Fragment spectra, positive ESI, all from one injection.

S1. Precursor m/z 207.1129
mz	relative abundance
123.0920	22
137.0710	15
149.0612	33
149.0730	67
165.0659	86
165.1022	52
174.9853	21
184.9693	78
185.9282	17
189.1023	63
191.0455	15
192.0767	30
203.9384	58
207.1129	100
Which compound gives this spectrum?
Ion formula C11H15N2O2+; adduct and structure open. A better scan would help confirm this. Retention 1.7 min.

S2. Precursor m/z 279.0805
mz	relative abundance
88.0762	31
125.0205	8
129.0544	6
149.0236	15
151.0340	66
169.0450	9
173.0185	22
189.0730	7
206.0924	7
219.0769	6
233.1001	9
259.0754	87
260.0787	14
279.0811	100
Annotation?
Neutral losses: HF to 259.0754. Low-mass fragments fit 88.0762 C4H10NO+. Retention 1.9 min.

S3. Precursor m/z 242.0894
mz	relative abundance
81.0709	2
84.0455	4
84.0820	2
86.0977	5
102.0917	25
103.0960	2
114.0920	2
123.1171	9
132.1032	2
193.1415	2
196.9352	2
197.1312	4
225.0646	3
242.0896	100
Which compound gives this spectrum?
Ion formula C11H13N3NaO2+; adduct and structure open. This ion alone may not settle the call. Retention 1.8 min.

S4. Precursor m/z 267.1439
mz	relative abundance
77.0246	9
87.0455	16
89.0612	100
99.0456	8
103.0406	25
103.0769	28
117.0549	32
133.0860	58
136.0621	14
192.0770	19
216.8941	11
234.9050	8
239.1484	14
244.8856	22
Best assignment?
Tentative composition C11H23O7+. A better scan would help confirm this. Retention 1.8 min.

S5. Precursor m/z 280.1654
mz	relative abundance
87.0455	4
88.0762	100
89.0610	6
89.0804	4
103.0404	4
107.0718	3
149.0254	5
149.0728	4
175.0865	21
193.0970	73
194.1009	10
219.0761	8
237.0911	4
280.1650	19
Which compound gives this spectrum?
Tentative composition C14H22N3O3+. Retention 1.8 min.
Fragment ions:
280.1650: precursor
193.0970: C10H13N2O2+ (C4H9NO lost)
175.0865: C10H11N2O+
88.0762: C4H10NO+

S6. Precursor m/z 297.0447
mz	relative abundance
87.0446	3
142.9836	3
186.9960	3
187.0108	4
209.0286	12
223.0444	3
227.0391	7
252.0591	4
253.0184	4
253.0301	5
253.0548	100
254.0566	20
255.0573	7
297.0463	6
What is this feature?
Neutral losses: CO2 to 253.0548. Retention 1.9 min.

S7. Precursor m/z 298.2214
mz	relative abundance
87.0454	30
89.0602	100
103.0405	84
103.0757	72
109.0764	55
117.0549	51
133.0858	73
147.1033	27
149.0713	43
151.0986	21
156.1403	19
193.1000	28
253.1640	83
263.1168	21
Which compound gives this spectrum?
Tentative composition C13H32NO6+. A better scan would help confirm this. Retention 1.8 min.

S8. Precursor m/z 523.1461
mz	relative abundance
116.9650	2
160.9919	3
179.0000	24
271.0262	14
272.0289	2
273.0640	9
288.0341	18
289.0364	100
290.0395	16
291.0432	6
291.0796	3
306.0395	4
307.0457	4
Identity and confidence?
Unknown. Retention 1.9 min.

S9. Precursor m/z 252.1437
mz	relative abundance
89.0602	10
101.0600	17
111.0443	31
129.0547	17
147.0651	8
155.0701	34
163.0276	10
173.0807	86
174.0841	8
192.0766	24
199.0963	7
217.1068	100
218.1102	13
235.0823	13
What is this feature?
Tentatively 6-[2-(2-hydroxyethoxy)ethoxy]-6-oxohexanoic acid, O=C(O)CCCCC(=O)OCCOCCO or a related isomer (C10H18O6, [M+NH4]+). Retention 1.9 min.
Fragment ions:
217.1068: C10H17O5+ (H2O + NH3 lost)
199.0963: C10H15O4+ (2 H2O + NH3 lost)
173.0807: C8H13O4+ (C2H9NO2 lost)
147.0651: C6H11O4+
129.0547: C6H9O3+
111.0443: C6H7O2+
101.0600: C5H9O2+
89.0602: C4H9O2+
Ranked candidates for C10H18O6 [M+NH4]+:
6-[2-(2-hydroxyethoxy)ethoxy]-6-oxohexanoic acid, O=C(O)CCCCC(=O)OCCOCCO 0.41
bis(2-hydroxyethyl) hexanedioate, O=C(CCCCC(=O)OCCO)OCCO 0.22
bis(2-hydroxyethyl) 3-methylpentanedioate, CC(CC(=O)OCCO)CC(=O)OCCO 0.04
something else 0.33

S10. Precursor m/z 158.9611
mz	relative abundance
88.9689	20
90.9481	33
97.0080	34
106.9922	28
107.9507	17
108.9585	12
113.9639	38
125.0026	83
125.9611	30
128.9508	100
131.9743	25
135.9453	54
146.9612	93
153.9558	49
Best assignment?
Reads as inorganic or metal-containing ion. Retention 1.9 min.

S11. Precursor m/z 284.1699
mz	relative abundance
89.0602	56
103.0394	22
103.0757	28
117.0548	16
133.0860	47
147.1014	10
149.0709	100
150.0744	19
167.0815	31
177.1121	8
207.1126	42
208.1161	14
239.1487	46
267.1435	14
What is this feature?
C11H26NO7+; most likely C11H22O7 as [M+NH4]+. No structure assigned. Retention 1.8 min.
Fragment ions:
267.1435: C11H23O7+ (NH3 lost)
239.1487: C10H23O6+ (CH3NO lost)
177.1121: C8H17O4+
147.1014: C7H15O3+
133.0860: C6H13O3+
117.0548: C5H9O3+
103.0757: C5H11O2+
103.0394: C4H7O3+
89.0602: C4H9O2+
Ranked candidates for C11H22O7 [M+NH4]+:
O=COCCOCCOCCOCCOCCO (in silico) 0.18
something else 0.82

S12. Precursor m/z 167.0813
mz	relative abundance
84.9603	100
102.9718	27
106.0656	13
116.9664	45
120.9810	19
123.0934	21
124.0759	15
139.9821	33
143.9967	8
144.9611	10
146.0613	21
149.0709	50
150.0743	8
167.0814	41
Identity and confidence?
C8H11N2O2+; most likely C8H10N2O2 as [M+H]+. No structure assigned. Some main peaks are unassigned, so the spectrum may be mixed. Retention 1.8 min.

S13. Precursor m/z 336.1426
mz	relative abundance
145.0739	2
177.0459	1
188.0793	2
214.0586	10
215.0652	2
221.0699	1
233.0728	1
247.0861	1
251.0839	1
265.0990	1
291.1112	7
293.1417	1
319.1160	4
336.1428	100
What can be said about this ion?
Tentative composition C16H19N5NaO2+. A better scan would help confirm this. Retention 1.7 min.
Fragment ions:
336.1428: precursor
319.1160: C16H16N4NaO2+ (NH3 lost)
233.0728: C15H9N2O+
221.0699: C12H10N2NaO+
214.0586: C9H9N3NaO2+
188.0793: C8H11N3NaO+
145.0739: C7H10N2Na+

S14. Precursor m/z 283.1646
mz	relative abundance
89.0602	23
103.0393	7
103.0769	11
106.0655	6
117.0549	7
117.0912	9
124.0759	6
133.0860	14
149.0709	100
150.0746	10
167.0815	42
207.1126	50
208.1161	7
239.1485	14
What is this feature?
Tentative composition C14H23N2O4+. Retention 1.8 min.
Fragment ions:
207.1126: C11H15N2O2+ (C3H8O2 lost)
167.0815: C8H11N2O2+
149.0709: C8H9N2O+
124.0759: C7H10NO+
117.0912: C6H13O2+
117.0549: C5H9O3+
106.0655: C7H8N+
103.0393: C4H7O3+

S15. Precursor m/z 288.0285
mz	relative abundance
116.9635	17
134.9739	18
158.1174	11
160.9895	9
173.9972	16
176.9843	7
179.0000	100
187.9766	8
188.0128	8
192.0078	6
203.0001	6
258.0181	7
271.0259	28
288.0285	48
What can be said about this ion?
Likely iron adduct ion: FeC10H16O6+. Retention 1.9 min.

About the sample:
Species: Homo sapiens
MS platform: Q Exactive
Study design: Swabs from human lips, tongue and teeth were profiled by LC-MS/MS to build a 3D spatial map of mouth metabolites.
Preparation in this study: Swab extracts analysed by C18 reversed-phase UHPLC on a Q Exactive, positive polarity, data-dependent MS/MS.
Method: C18 RP-UHPLC, Q Exactive, positive mode
Material: mouth swab
Title: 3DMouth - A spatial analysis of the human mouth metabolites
Tags: Human, Swab, Mouth, Teeth
Accession: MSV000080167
